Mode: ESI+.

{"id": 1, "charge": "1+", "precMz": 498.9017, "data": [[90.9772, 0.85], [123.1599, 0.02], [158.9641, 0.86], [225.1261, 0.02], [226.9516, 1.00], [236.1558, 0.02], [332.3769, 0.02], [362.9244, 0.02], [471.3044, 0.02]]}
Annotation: Likely salt cluster ion: C7H3O10F6Na6+. It comes off at 0.6 min.

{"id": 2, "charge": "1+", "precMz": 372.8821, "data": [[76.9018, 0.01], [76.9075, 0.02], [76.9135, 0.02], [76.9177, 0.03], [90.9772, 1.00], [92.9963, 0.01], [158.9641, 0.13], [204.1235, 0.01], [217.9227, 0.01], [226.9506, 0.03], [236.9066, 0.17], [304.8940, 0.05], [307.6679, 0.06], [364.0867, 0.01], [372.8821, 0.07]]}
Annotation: Likely inorganic or metal-containing ion. It comes off at 0.6 min.

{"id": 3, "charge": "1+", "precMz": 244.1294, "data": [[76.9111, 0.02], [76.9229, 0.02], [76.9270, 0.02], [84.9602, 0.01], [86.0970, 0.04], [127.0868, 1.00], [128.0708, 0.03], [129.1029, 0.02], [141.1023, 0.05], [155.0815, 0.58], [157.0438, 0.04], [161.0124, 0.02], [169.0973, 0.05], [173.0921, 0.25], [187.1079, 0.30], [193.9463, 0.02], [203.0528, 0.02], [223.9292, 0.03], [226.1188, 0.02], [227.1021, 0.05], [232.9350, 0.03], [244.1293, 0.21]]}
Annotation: Tentatively Gly-Pro-Ala, CC(NC(=O)C1CCCN1C(=O)CN)C(=O)O or a related isomer (C10H17N3O4, [M+H]+). Likely class: Polypeptides. It comes off at 0.7 min.
Peak assignments: 244.1293 precursor | 187.1079 C8H15N2O3+ (C2H3NO lost) | 173.0921 C7H13N2O3+ (C3H5NO lost) | 169.0973 C8H13N2O2+ (C2H5NO2 lost) | 155.0815 C7H11N2O2+ (C3H7NO2 lost) | 141.1023 C7H13N2O+ (C3H5NO3 lost) | 127.0868 C6H11N2O+ (C4H7NO3 lost) | 86.0970 C5H12N+ (C5H6N2O4 lost)
Ranked candidates for C10H17N3O4 [M+H]+: Gly-Pro-Ala, CC(NC(=O)C1CCCN1C(=O)CN)C(=O)O, p=60% | other, p=40%

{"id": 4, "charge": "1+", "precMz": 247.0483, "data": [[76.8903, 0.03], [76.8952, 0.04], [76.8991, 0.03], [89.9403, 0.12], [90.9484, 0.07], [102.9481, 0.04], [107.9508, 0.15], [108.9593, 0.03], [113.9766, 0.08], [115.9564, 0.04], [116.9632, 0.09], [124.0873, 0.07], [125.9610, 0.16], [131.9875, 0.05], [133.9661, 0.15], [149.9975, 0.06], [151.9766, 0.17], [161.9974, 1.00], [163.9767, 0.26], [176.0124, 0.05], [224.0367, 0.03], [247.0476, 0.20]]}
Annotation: Ion formula C13H8N2NaO2+; adduct and structure open. This ion alone may not settle the call. It comes off at 2.6 min.

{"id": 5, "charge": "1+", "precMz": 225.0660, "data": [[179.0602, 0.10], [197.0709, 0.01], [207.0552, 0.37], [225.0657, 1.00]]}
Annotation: [M+H]+ of C13H8N2O2; probably phenazine-1-carboxylic acid, O=C(O)c1cccc2nc3ccccc3nc12 or a near isomer. It comes off at 2.6 min.
Peak assignments: 225.0657 precursor | 207.0552 C13H7N2O+ (H2O lost) | 179.0602 C12H7N2+ (CH2O2 lost)
Ranked candidates for C13H8N2O2 [M+H]+: phenazine-1-carboxylic acid, O=C(O)c1cccc2nc3ccccc3nc12, p=45% | other, p=55%

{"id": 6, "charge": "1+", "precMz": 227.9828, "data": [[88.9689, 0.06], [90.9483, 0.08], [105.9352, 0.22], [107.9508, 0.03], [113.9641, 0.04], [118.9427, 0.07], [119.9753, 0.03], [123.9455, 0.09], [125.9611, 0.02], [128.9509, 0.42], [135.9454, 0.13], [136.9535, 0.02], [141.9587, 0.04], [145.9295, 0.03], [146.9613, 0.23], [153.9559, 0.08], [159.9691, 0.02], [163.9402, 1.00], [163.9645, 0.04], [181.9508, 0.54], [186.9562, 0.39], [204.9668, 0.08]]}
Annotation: Likely inorganic or metal-containing ion. It comes off at 3.0 min.

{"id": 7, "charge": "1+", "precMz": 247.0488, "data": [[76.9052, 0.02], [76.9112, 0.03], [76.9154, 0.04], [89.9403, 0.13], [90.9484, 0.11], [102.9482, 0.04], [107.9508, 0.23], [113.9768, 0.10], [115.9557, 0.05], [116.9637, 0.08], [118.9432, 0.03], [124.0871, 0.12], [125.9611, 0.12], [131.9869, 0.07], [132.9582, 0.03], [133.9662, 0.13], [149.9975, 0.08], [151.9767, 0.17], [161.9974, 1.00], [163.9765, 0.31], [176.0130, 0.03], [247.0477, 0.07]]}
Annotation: Likely inorganic or metal-containing ion. It comes off at 3.3 min.

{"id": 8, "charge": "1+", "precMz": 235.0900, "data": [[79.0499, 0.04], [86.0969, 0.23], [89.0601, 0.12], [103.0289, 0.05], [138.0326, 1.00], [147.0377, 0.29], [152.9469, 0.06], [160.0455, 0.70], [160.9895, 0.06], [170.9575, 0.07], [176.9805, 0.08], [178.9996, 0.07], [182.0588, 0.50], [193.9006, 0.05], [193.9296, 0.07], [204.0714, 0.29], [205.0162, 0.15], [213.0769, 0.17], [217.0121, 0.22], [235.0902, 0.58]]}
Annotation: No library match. No formula scored well. It comes off at 3.4 min.

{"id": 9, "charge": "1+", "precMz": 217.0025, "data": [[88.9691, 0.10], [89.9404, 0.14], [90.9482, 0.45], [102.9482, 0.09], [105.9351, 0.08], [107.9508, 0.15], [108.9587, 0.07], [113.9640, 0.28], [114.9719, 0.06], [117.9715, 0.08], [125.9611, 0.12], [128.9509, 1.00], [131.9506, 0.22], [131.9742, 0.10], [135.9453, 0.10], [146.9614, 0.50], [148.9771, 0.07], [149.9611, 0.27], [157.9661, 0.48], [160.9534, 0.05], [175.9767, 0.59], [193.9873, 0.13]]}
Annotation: Likely inorganic or metal-containing ion. It comes off at 3.7 min.

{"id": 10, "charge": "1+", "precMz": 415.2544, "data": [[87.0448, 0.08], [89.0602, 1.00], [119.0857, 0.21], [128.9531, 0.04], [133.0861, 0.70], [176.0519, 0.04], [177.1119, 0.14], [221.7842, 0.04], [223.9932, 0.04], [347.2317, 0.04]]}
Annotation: [M+H]+ of C18H38O10, probably Nonaethylene glycol, OCCOCCOCCOCCOCCOCCOCCOCCOCCO. Likely class: Organooxygen compounds. It comes off at 3.9 min.
Peak assignments: 177.1119 C8H17O4+ from *CCOCCOCCOCCO | 133.0861 C6H13O3+ from *CCOCCOCCO | 119.0857 C9H11+ | 89.0602 C4H9O2+ from *CCOCCO | 87.0448 C4H7O2+
Ranked candidates for C18H38O10 [M+H]+: Nonaethylene glycol, OCCOCCOCCOCCOCCOCCOCCOCCOCCO, p=88% | other, p=12%

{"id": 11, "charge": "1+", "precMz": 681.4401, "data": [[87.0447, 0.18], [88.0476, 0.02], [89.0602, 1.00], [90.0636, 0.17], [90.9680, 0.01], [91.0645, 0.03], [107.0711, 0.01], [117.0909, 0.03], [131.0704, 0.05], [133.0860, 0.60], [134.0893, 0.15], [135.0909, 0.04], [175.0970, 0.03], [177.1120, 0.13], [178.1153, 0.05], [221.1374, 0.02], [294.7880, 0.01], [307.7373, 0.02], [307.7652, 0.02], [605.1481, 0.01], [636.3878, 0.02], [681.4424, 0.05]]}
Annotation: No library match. No formula scored well. It comes off at 4.0 min.

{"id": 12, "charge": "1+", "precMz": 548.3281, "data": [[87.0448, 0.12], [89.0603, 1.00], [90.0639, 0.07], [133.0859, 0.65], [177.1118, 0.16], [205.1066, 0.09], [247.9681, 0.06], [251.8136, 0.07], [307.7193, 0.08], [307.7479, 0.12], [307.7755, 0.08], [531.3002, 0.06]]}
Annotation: Ion formula probably C23H50NO13+. The call may need more than this one scan. It comes off at 4.0 min.
Peak assignments: 177.1118 C8H17O4+ | 133.0859 C6H13O3+ | 89.0603 C4H9O2+ | 87.0448 C4H7O2+
Ranked candidates for C23H46O13 [M+NH4]+: O=COCCOCCOCCOCCOCCOCCOCCOCCOCCOCCOCCO (in silico), p=12% | other, p=88%

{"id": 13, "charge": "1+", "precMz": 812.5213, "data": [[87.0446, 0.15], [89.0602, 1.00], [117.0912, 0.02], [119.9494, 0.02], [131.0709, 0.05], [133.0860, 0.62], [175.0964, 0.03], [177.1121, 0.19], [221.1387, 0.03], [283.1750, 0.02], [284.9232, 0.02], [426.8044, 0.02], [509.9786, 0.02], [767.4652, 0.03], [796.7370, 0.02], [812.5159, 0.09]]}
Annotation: Likely formula C36H74O18 ([M+NH4]+, ion C36H78NO18+). Likely class: Organooxygen compounds. It comes off at 4.1 min.
Peak assignments: 812.5159 precursor | 177.1121 C8H17O4+ | 133.0860 C6H13O3+ | 131.0709 C6H11O3+ | 89.0602 C4H9O2+ | 87.0446 C4H7O2+
Ranked candidates for C36H74O18 [M+NH4]+: CCC(COCCOCCOCCOCCOCCO)(COCCOCCOCCOCCOCCO)COCCOCCOCCOCCOCCO, p=30% | CCC(COCCOCCOCCOCCO)(COCCOCCOCCOCCO)COCCOCCOCCOCCOCCOCCOCCO (in silico), p=5% | CCC(CO)(COCCOCCOCCOCCOCCOCCOCCO)COCCOCCOCCOCCOCCOCCOCCOCCO (in silico), p=4% | other, p=61%

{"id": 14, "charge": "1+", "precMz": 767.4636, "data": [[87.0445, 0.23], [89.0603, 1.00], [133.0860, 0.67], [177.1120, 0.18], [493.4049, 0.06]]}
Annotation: [M+H]+ of C34H70O18, probably HO-PEG17-OH, OCCOCCOCCOCCOCCOCCOCCOCCOCCOCCOCCOCCOCCOCCOCCOCCOCCO. It comes off at 4.1 min.
Peak assignments: 177.1120 C8H17O4+ from *CCOCCOCCOCCO | 133.0860 C6H13O3+ from *CCOCCOCCO | 89.0603 C4H9O2+ from *CCOCCO | 87.0445 C4H7O2+
Ranked candidates for C34H70O18 [M+H]+: HO-PEG17-OH, OCCOCCOCCOCCOCCOCCOCCOCCOCCOCCOCCOCCOCCOCCOCCOCCOCCO, p=80% | other, p=20%

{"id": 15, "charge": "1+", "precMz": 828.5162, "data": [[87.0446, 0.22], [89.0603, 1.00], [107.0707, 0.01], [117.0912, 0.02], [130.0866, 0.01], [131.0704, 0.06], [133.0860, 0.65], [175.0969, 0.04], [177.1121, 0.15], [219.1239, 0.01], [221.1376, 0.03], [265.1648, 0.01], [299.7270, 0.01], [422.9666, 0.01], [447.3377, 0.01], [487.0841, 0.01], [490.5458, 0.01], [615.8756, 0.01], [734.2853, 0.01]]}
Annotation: [M+NH4]+ of C36H74O19, probably OCCOCCOCCOCCOCCOCCOCCOCCOCCOCCOCCOCCOCCOCCOCCOCCOCCOCCO. Likely class: Organooxygen compounds. It comes off at 4.2 min.
Peak assignments: 177.1121 C8H17O4+ from *CCOCCOCCOCCO | 133.0860 C6H13O3+ from *CCOCCOCCO | 131.0704 C6H11O3+ | 89.0603 C4H9O2+ from *CCOCCO | 87.0446 C4H7O2+
Ranked candidates for C36H74O19 [M+NH4]+: OCCOCCOCCOCCOCCOCCOCCOCCOCCOCCOCCOCCOCCOCCOCCOCCOCCOCCO, p=70% | other, p=30%

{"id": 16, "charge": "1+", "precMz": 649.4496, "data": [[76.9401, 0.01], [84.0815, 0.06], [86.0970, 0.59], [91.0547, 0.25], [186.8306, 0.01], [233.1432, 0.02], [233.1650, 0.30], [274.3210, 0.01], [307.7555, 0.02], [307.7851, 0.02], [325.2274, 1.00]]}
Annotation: The ion at 325.2274 would be the monomer if this is a proton-bound dimer. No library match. No formula scored well. It comes off at 4.4 min.

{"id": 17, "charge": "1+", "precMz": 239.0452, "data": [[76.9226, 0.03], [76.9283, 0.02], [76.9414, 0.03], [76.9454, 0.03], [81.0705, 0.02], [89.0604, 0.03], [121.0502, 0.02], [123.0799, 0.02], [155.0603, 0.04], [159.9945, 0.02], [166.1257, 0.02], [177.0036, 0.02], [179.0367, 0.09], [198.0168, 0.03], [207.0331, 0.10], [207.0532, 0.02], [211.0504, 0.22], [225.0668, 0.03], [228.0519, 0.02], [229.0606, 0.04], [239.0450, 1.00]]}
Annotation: Ion formula probably C13H7N2O3+. It comes off at 4.8 min.

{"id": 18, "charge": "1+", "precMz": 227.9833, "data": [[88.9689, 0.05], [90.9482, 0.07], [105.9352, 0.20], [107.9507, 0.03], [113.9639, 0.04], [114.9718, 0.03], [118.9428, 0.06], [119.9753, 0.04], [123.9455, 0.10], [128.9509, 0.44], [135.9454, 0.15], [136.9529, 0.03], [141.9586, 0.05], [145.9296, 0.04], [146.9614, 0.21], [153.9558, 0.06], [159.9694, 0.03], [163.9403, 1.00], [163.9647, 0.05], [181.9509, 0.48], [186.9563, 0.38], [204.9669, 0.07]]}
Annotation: Likely inorganic or metal-containing ion. It comes off at 4.9 min.

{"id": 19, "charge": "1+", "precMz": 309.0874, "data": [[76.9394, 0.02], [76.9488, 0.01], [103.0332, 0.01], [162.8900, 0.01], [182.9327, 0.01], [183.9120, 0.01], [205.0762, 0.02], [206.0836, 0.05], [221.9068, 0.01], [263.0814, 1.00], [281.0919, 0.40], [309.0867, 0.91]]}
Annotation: [M+H]+ of C17H12N2O4, probably Flazin, O=C(O)c1cc2c([nH]c3ccccc32)c(-c2ccc(CO)o2)n1. It comes off at 5.0 min.
Peak assignments: 309.0867 precursor | 263.0814 C16H11N2O2+ (CH2O2 lost)
Ranked candidates for C17H12N2O4 [M+H]+: Flazin, O=C(O)c1cc2c([nH]c3ccccc32)c(-c2ccc(CO)o2)n1, p=76% | other, p=24%

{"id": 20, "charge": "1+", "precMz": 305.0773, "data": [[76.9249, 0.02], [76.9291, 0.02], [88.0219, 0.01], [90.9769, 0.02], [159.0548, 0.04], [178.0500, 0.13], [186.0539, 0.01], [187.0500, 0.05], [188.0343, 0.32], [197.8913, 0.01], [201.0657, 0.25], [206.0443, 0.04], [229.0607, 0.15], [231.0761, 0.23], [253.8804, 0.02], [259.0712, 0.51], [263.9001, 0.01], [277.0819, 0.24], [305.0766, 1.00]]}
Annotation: Ion formula C14H13N2O6+; adduct and structure open. It comes off at 5.0 min.
Peak assignments: 305.0766 precursor | 277.0819 C13H13N2O5+ (CO lost) | 229.0607 C12H9N2O3+ (C2H4O3 lost) | 201.0657 C11H9N2O2+ (C3H4O4 lost) | 188.0343 C10H6NO3+ (C4H7NO3 lost) | 187.0500 C10H7N2O2+ (C4H6O4 lost) | 178.0500 C9H8NO3+ (C5H5NO3 lost) | 159.0548 C9H7N2O+ (C5H6O5 lost)

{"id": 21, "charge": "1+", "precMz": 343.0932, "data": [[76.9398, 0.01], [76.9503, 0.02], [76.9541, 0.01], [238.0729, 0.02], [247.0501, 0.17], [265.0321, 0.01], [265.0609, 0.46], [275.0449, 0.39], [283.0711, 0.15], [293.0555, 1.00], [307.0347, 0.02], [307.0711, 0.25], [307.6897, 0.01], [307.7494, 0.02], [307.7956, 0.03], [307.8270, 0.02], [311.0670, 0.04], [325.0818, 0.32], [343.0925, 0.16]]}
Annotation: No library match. Ranked ion formulas (unconfirmed): C13H21NaO7P+, score 0.69. The first would be C13H21O7P as [M+Na]+. Assuming C13H21NaO7P+: main product ions: 325.0818 C13H19NaO6P+, 311.0670 C12H17NaO6P+, 283.0711 C11H17NaO5P+, 265.0609 C11H15NaO4P+. It comes off at 5.1 min.

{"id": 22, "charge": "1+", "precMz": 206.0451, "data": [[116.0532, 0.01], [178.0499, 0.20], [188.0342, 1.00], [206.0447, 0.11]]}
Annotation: Likely formula C10H7NO4 ([M+H]+, ion C10H8NO4+). It comes off at 5.1 min.
Peak assignments: 206.0447 precursor | 188.0342 C10H6NO3+ (H2O lost) | 178.0499 C9H8NO3+ (CO lost)

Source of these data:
Sample origin: Pseudomonas chlororaphis
Mass spectrometer: Q-Exactive
Study design: Non-targeted MS/MS screening of three Pseudomonas isolates from agricultural soils that produce surfactant molecules. Cultures of each strain were analysed, apparently at different conditions or extraction types, alongside blanks and a QC.
Strain: SMMP3
Study: Non-targted MS/MS Natural Product Screening of Pseudomonas strains
MassIVE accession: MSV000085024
